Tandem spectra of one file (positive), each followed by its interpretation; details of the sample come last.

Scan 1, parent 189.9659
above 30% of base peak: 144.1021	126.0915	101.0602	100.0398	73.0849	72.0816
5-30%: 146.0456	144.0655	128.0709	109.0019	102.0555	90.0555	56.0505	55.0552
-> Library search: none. No formula scored well. Retention 143 s.

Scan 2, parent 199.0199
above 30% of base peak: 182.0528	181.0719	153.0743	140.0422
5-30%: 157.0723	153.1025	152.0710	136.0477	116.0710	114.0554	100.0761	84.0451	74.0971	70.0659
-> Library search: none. No formula scored well. Retention 146 s.

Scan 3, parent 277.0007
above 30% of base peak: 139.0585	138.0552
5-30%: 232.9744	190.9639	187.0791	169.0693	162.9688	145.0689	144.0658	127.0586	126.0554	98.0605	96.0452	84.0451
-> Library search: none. No formula scored well. Retention 193 s.

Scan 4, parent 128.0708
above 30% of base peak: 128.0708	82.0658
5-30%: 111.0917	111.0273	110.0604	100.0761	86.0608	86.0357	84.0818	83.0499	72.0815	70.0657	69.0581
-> Composition C6H10NO2+; not identified further. A better scan would help confirm this. Estimated probability 0.94. Retention 225 s.

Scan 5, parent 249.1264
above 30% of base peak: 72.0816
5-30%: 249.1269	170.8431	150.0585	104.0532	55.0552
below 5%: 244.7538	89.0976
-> Assigned ions: 150.0585 C5H12NO2S+, 104.0532 C4H10NS+, 72.0816 C4H10N+, 55.0552 C4H7+. Likely CSCCC(NC(=O)C(N)C(C)C)C(=O)O or a close isomer (C10H20N2O3S, [M+H]+). Class: Carboxylic acids and derivatives. Estimated probability 0.73. Retention 273 s.
Ranked candidates for C10H20N2O3S [M+H]+: CSCCC(NC(=O)C(N)C(C)C)C(=O)O 73%; something else 27%

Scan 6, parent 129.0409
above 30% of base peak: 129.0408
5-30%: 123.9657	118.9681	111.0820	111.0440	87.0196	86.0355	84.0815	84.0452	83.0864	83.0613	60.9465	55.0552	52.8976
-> [M+H]+ of C3H4N4O2; a weak lead is Terbuthylazine-TP MT24 (LM1), Nc1nc(O)nc(O)n1 or something close to it. Retention 396 s.

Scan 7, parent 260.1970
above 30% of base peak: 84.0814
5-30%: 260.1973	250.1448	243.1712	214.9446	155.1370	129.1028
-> Fragments: 243.1712 C12H23N2O3+, 129.1028 C6H13N2O+, 84.0814 C5H10N+. [M+H]+ of C12H25N3O3; a weak lead is H-Lys-Leu-OH, CC(C)CC(NC(=O)C(N)CCCCN)C(=O)O or something close to it. Class: Carboxylic acids and derivatives. Estimated probability 0.55. Retention 463 s.
Ranked candidates for C12H25N3O3 [M+H]+: H-Lys-Leu-OH, CC(C)CC(NC(=O)C(N)CCCCN)C(=O)O 55%; Lysyl-Isoleucine, CCC(C)C(NC(=O)C(N)CCCCN)C(=O)O 4%; something else 41%

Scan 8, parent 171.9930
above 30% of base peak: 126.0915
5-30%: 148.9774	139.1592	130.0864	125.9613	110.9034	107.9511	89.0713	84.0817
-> Reads as inorganic or metal-containing ion. A better scan would help confirm this. Estimated probability 0.78. Retention 508 s.

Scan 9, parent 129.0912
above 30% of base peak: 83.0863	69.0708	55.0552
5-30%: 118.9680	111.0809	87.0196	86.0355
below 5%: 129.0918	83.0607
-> Ion formula probably C7H13O2+. This spectrum alone may not be enough to confirm it. Estimated probability 0.76. Retention 509 s.

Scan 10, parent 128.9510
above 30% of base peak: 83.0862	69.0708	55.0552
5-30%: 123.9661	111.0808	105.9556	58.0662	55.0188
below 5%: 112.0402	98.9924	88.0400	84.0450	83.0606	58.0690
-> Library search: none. No formula scored well. Retention 514 s.

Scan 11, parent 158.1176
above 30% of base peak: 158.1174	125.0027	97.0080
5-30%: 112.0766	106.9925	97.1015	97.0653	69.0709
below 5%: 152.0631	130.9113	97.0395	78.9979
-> Ion formula probably C8H16NO2+. Another ion of the same compound would help confirm this. Some main peaks are unassigned, so the spectrum may be mixed. Retention 540 s.

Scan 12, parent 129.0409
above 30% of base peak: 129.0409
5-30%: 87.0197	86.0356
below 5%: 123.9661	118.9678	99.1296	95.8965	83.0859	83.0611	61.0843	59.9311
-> [M+H]+ of C3H4N4O2; a weak lead is Terbuthylazine-TP MT24 (LM1), Nc1nc(O)nc(O)n1 or something close to it. Class: Triazines. Estimated probability 0.65. Retention 591 s.
Ranked candidates for C3H4N4O2 [M+H]+: Terbuthylazine-TP MT24 (LM1), Nc1nc(O)nc(O)n1 46%; N=c1nc(O)ncn1O (in silico) 3%; something else 51%

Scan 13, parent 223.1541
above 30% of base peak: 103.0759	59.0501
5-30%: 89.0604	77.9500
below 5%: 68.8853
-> Fragment formulas: 103.0759 C5H11O2+, 59.0501 C3H7O+. Likely Tetraglyme, COCCOCCOCCOCCOC (C10H22O5, [M+H]+). Class: Organooxygen compounds. Estimated probability 0.78. Retention 593 s.
Ranked candidates for C10H22O5 [M+H]+: Tetraglyme, COCCOCCOCCOCCOC 78%; something else 22%

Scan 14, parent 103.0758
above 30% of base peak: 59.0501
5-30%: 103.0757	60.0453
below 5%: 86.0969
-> Ion C5H11O2+, likely [M+H]+ of C5H10O2; structure open. Estimated probability 0.84. Retention 597 s.

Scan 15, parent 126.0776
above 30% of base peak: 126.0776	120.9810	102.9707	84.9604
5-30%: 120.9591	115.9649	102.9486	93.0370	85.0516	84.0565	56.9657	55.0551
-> Ion formula probably C4H8N5+. Some main peaks are unassigned, so the spectrum may be mixed. Retention 643 s.

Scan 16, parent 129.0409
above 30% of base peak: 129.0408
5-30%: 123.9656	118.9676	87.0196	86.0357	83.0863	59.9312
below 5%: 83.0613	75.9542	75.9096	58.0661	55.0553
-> [M+H]+ of C3H4N4O2; a weak lead is Terbuthylazine-TP MT24 (LM1), Nc1nc(O)nc(O)n1 or something close to it. Class: Triazines. Estimated probability 0.66. Retention 688 s.
Ranked candidates for C3H4N4O2 [M+H]+: Terbuthylazine-TP MT24 (LM1), Nc1nc(O)nc(O)n1 37%; N=c1nc(O)ncn1O (in silico) 3%; something else 60%

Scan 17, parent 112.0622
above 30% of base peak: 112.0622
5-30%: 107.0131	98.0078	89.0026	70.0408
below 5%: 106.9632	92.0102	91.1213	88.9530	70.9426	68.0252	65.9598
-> Ion formula probably C3H6N5+. Retention 690 s.

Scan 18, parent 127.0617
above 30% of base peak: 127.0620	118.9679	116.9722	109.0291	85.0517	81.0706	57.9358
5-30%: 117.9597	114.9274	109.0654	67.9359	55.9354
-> Ion formula probably C4H7N4O+. Retention 692 s.

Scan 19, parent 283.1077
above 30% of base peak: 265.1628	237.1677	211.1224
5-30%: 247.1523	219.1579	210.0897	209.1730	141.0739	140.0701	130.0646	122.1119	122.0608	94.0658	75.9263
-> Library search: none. No formula scored well. Fragments with one fitting formula: 122.0608 C7H8NO+, 94.0658 C6H8N+. Retention 726 s.

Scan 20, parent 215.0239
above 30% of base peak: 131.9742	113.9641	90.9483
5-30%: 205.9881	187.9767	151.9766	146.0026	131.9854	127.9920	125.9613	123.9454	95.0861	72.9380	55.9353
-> Reads as inorganic or metal-containing ion. Estimated probability 0.65. Retention 741 s.

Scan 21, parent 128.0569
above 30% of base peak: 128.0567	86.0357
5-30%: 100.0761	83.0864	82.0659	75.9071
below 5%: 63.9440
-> Ion C3H6N5O+, likely [M+H]+ of C3H5N5O; structure open. Retention 746 s.

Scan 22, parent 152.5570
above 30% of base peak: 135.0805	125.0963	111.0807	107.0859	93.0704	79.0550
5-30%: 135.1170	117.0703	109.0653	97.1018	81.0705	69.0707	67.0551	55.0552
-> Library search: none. No formula scored well. Retention 817 s.

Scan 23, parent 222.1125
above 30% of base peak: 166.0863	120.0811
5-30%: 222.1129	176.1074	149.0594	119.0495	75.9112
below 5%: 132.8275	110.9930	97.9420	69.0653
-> [M+H]+ of C12H15NO3; a weak lead is 3-phenyl-2-(propanoylamino)propanoic acid, CCC(=O)NC(Cc1ccccc1)C(=O)O or something close to it. Class: Carboxylic acids and derivatives. Estimated probability 0.61. Retention 823 s.
Ranked candidates for C12H15NO3 [M+H]+: 3-phenyl-2-(propanoylamino)propanoic acid, CCC(=O)NC(Cc1ccccc1)C(=O)O 35%; something else 65%

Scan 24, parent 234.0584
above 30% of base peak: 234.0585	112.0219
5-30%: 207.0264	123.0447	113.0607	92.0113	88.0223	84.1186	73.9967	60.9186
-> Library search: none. Ranked ion formulas (unconfirmed): C12H12NO2S+ 0.88. If right, neutral C12H11NO2S, [M+H]+. Under C12H12NO2S+: peaks explained: 123.0447 C7H7O2+, 113.0607 C6H9O2+, 112.0219 C5H6NS+, 88.0223 C3H6NS+. Retention 871 s.

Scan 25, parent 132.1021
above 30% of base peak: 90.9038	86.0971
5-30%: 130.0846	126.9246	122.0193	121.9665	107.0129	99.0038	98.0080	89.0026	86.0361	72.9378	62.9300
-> [M+H]+ of C6H13NO2; a weak lead is Leucine, CC(C)CC(N)C(=O)O or something close to it. Some main peaks are unassigned, so the spectrum may be mixed. Retention 1000 s.

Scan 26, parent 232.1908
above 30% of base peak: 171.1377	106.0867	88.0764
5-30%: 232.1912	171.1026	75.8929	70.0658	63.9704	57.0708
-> Fragment formulas: 106.0867 C4H12NO2+, 88.0764 C4H10NO+. [M+H]+ of C12H25NO3; a weak lead is N,N-bis(2-hydroxyethyl)octanamide, CCCCCCCC(=O)N(CCO)CCO or something close to it. Class: Fatty Acyls. Estimated probability 0.52. Retention 1047 s.
Ranked candidates for C12H25NO3 [M+H]+: N,N-bis(2-hydroxyethyl)octanamide, CCCCCCCC(=O)N(CCO)CCO 45%; something else 55%

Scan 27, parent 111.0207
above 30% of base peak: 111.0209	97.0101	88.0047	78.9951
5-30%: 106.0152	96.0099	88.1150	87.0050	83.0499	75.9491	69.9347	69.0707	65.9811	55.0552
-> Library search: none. No formula scored well. Neutral losses: CH4O to 78.9951. Retention 1189 s.

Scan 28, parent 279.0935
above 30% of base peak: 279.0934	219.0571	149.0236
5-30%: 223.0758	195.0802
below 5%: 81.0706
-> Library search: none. No formula scored well. Retention 1410 s.

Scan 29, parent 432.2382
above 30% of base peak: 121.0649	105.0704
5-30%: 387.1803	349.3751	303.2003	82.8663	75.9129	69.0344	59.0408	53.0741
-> Peaks explained: 121.0649 C8H9O+, 105.0704 C8H9+, 69.0344 C4H5O+. Ion formula probably C24H34NO6+. Estimated probability 0.85. Retention 1491 s.

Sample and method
Mass spectrometer: Q Exactive
Study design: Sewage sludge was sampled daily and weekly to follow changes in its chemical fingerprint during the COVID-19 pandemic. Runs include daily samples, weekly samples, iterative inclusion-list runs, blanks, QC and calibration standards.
Method: iterative inclusion list acquisition
Material: sewage sludge
Project: Sewage Sludge samples from March-June 2020
Repository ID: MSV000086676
